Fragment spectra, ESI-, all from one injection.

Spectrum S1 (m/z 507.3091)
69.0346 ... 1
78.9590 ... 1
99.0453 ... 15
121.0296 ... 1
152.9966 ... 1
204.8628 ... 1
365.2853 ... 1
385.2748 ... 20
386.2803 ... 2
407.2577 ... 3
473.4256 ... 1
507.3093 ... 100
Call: Fragments with one fitting formula: 99.0453 C5H7O2-, 69.0346 C4H5O-. CE 27.5.

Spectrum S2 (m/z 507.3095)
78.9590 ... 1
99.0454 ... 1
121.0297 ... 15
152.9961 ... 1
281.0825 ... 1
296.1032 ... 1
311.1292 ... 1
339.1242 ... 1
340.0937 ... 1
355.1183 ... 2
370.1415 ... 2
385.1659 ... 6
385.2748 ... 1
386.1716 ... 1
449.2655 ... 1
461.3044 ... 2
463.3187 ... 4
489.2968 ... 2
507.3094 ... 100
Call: Losses from the precursor: CH2O2 to 461.3044. Fragments with one fitting formula: 99.0454 C5H7O2-. CE 27.5.

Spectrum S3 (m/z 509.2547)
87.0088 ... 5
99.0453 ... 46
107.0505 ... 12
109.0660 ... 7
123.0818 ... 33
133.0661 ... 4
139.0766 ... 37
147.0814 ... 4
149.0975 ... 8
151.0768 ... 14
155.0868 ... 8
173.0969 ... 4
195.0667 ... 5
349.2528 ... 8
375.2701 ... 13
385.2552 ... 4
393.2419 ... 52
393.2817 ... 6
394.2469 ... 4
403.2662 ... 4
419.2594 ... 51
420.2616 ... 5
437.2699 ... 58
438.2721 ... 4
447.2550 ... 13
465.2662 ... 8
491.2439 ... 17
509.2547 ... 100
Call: Ion formula probably C30H37O7-. Confidence 0.84. CE 27.5.
Peak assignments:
- m/z 509.2547 precursor
- m/z 491.2439 C30H35O6-
- m/z 465.2662 C29H37O5-
- m/z 447.2550 C29H35O4-
- m/z 437.2699 C28H37O4-
- m/z 419.2594 C28H35O3-
- m/z 403.2662 C28H35O2-
- m/z 393.2817 C27H37O2-
- m/z 385.2552 C28H33O-
- m/z 375.2701 C27H35O-
- m/z 195.0667 C10H11O4-
- m/z 173.0969 C12H13O-
- m/z 155.0868 C12H11-
- m/z 151.0768 C9H11O2-
- m/z 149.0975 C10H13O-
- m/z 147.0814 C10H11O-
- m/z 139.0766 C8H11O2-
- m/z 133.0661 C9H9O-
- m/z 123.0818 C8H11O-
- m/z 109.0660 C7H9O-
- m/z 107.0505 C7H7O-
- m/z 99.0453 C5H7O2-
- m/z 87.0088 C3H3O3-

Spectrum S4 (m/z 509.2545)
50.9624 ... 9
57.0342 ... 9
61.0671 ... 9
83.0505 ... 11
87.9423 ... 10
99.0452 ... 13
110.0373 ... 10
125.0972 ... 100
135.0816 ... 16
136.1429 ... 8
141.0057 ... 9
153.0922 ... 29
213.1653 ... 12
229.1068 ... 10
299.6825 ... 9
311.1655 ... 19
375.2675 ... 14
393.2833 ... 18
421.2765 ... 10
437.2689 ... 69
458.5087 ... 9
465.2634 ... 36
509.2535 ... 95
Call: Ion formula probably C30H37O7-. Confidence 0.73. CE 27.5.
Peak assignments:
- m/z 509.2535 precursor
- m/z 421.2765 C28H37O3-
- m/z 311.1655 C20H23O3-
- m/z 213.1653 C16H21-
- m/z 153.0922 C9H13O2-
- m/z 135.0816 C9H11O-
- m/z 125.0972 C8H13O-
- m/z 110.0373 C6H6O2-•
- m/z 99.0452 C5H7O2-
- m/z 83.0505 C5H7O-
- m/z 57.0342 C3H5O-

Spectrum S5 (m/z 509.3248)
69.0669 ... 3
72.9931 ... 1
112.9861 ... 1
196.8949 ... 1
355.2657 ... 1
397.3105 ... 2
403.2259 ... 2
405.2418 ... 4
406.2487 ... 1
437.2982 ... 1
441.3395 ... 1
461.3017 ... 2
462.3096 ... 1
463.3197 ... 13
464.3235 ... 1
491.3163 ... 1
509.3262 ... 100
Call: Losses from the precursor: CH2O2 to 463.3197. Fragments with one fitting formula: 72.9931 C2HO3-. CE 27.5.

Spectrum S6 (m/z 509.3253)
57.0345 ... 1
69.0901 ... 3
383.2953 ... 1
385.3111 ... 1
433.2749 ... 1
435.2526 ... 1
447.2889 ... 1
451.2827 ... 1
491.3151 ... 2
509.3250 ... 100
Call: Losses from the precursor: H2O to 491.3151. Fragments with one fitting formula: 57.0345 C3H5O-. CE 27.5.

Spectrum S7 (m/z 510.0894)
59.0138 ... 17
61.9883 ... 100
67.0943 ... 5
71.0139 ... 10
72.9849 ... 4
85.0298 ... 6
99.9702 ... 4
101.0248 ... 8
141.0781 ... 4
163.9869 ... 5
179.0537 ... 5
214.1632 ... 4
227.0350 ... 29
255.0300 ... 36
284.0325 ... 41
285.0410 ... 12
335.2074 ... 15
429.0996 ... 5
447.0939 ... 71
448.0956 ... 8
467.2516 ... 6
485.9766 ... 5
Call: Fragments with one fitting formula: 101.0248 C4H5O3-, 85.0298 C4H5O2-, 71.0139 C3H3O2-, 59.0138 C2H3O2-. CE 27.5.

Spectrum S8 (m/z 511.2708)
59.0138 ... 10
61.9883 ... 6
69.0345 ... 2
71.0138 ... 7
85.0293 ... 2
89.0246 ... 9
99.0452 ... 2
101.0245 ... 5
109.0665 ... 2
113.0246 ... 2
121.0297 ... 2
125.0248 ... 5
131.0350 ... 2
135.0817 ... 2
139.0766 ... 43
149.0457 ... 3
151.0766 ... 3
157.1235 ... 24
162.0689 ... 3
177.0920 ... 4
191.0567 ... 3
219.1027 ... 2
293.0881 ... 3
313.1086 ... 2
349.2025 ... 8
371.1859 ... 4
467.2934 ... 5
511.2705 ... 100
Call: Tentative formulas, best first: C30H39O7- (87% of fragment height). If C30H39O7-: assigned ions: 371.1859 C22H27O5-, 349.2025 C20H29O5-, 313.1086 C18H17O5-, 219.1027 C13H15O3-, 191.0567 C7H11O6-, 177.0920 C11H13O2-, 157.1235 C9H17O2-, 151.0766 C9H11O2-, 149.0457 C5H9O5-, 139.0766 C8H11O2-, 135.0817 C9H11O-, 131.0350 C5H7O4-, 125.0248 C6H5O3-, 121.0297 C7H5O2-, 113.0246 C5H5O3-, 109.0665 C7H9O-, 101.0245 C4H5O3-, 99.0452 C5H7O2-, 89.0246 C3H5O3-, 85.0293 C4H5O2-, 71.0138 C3H3O2-, 69.0345 C4H5O-, 59.0138 C2H3O2-. CE 27.5.

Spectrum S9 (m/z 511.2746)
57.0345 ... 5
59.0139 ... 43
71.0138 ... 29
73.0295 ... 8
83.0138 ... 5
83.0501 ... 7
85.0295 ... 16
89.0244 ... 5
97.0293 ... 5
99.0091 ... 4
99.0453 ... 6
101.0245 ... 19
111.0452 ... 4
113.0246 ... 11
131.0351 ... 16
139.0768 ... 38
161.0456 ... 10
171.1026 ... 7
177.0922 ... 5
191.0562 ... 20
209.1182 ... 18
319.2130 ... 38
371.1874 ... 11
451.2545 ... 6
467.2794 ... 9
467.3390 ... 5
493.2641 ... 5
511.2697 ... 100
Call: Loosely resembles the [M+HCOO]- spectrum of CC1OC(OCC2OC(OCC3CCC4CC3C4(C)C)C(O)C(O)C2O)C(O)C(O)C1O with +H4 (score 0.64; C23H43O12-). Tentative formulas, best first: C23H43O12- (89% of fragment height); C27H43O7S- (92% of fragment height). If C23H43O12-: main product ions: 451.2545 C21H39O10-, 319.2130 C16H31O6-, 209.1182 C12H17O3-, 191.0562 C7H11O6-, 177.0922 C11H13O2-, 171.1026 C9H15O3-, 161.0456 C6H9O5-, 139.0768 C8H11O2-, 131.0351 C5H7O4-, 113.0246 C5H5O3-, 111.0452 C6H7O2-, 101.0245 C4H5O3-, 99.0453 C5H7O2-, 99.0091 C4H3O3-, 97.0293 C5H5O2-, 89.0244 C3H5O3-, 85.0295 C4H5O2-, 83.0501 C5H7O-, 83.0138 C4H3O2-, 73.0295 C3H5O2-, 71.0138 C3H3O2-, 59.0139 C2H3O2-, 57.0345 C3H5O-. Losses from the precursor: H2O to 493.2641, C2H4O2 to 451.2545. CE 27.5.

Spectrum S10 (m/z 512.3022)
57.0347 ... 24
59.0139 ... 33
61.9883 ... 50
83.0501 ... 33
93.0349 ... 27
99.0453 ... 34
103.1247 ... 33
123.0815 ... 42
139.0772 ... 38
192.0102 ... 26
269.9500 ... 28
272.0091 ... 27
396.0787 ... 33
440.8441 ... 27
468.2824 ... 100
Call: Fragments with one fitting formula: 123.0815 C8H11O-, 103.1247 C5H15N2-, 99.0453 C5H7O2-, 93.0349 C6H5O-, 83.0501 C5H7O-, 59.0139 C2H3O2-, 57.0347 C3H5O-. Possible markers: 93.0349 (phenolate). CE 27.5.

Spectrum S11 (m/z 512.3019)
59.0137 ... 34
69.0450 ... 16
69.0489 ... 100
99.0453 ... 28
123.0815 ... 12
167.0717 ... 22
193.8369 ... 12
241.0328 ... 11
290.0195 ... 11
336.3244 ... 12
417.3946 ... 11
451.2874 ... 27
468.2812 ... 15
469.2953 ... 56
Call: Fragments with one fitting formula: 167.0717 C9H11O3-, 123.0815 C8H11O-, 99.0453 C5H7O2-, 59.0137 C2H3O2-. CE 27.5.

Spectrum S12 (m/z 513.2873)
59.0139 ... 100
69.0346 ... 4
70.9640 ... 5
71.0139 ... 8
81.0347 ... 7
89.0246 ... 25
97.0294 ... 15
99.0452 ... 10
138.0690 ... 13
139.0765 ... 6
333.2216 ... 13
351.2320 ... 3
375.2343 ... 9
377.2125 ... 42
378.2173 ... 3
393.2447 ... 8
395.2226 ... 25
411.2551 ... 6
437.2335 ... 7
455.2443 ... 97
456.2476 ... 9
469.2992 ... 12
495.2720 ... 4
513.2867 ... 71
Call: Tentative formulas, best first: C30H41O7- (82% of fragment height). Losses from the precursor: CO2 to 469.2992. Fragments with one fitting formula: 99.0452 C5H7O2-, 97.0294 C5H5O2-, 89.0246 C3H5O3-, 81.0347 C5H5O-, 71.0139 C3H3O2-, 59.0139 C2H3O2-. Possible markers: 89.0246 (lactate). CE 27.5.

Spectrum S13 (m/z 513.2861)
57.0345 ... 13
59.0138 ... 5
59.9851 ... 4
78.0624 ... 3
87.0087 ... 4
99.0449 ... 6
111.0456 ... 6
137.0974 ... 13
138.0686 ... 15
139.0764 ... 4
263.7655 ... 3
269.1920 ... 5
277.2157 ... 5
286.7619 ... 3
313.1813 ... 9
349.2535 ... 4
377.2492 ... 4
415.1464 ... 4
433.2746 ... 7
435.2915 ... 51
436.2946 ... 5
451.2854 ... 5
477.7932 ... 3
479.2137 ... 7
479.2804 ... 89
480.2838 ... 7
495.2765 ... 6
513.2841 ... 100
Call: Ion C30H41O7-, likely [M-H]- of C30H42O7; structure open. Confidence 0.98. CE 27.5.
Peak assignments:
- m/z 513.2841 precursor
- m/z 495.2765 C30H39O6-
- m/z 451.2854 C29H39O4-
- m/z 435.2915 C29H39O3-
- m/z 433.2746 C29H37O3-
- m/z 349.2535 C25H33O-
- m/z 313.1813 C20H25O3-
- m/z 269.1920 C19H25O-
- m/z 139.0764 C8H11O2-
- m/z 138.0686 C8H10O2-•
- m/z 137.0974 C9H13O-
- m/z 111.0456 C6H7O2-
- m/z 99.0449 C5H7O2-
- m/z 87.0087 C3H3O3-
- m/z 59.0138 C2H3O2-
- m/z 57.0345 C3H5O-

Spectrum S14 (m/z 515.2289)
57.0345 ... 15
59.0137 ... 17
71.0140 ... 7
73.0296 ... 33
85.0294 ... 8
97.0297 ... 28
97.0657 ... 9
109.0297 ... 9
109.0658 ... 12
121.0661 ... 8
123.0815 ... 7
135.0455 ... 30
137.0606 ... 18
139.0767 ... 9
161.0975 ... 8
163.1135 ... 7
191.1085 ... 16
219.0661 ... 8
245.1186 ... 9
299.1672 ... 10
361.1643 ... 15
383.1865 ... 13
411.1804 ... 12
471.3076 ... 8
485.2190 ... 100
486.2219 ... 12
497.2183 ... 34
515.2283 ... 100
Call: Losses from the precursor: H2O to 497.2183, CH2O to 485.2190, C5H8O4 to 383.1865. Fragments with one fitting formula: 163.1135 C11H15O-, 139.0767 C8H11O2-, 123.0815 C8H11O-, 121.0661 C8H9O-, 109.0658 C7H9O-, 109.0297 C6H5O2-, 97.0657 C6H9O-, 97.0297 C5H5O2-, 85.0294 C4H5O2-, 73.0296 C3H5O2-, 71.0140 C3H3O2-, 59.0137 C2H3O2-, 57.0345 C3H5O-. CE 27.5.

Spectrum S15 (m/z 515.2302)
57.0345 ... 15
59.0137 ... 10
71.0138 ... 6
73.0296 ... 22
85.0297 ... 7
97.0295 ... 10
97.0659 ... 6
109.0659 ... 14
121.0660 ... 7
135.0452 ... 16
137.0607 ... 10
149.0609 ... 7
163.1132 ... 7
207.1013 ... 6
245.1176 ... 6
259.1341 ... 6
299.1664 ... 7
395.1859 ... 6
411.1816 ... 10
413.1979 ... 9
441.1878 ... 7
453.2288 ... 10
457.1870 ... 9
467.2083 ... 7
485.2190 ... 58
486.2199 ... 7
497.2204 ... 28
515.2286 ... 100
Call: Tentative formulas, best first: C28H35O9- (92% of fragment height); C29H31N4O5- (88% of fragment height). If C28H35O9-: fragment formulas: 497.2204 C28H33O8-, 485.2190 C27H33O8-, 467.2083 C27H31O7-, 457.1870 C25H29O8-, 453.2288 C27H33O6-, 413.1979 C24H29O6-, 411.1816 C24H27O6-, 395.1859 C24H27O5-, 299.1664 C19H23O3-, 259.1341 C16H19O3-, 163.1132 C11H15O-, 149.0609 C9H9O2-, 137.0607 C8H9O2-, 135.0452 C8H7O2-, 121.0660 C8H9O-, 109.0659 C7H9O-, 97.0659 C6H9O-, 97.0295 C5H5O2-, 85.0297 C4H5O2-, 73.0296 C3H5O2-, 71.0138 C3H3O2-, 59.0137 C2H3O2-, 57.0345 C3H5O-. Losses from the precursor: H2O to 497.2204. CE 27.5.

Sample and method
Study organism: Schisandra chinensis
Mass spectrometer: Q Exactive
Dataset: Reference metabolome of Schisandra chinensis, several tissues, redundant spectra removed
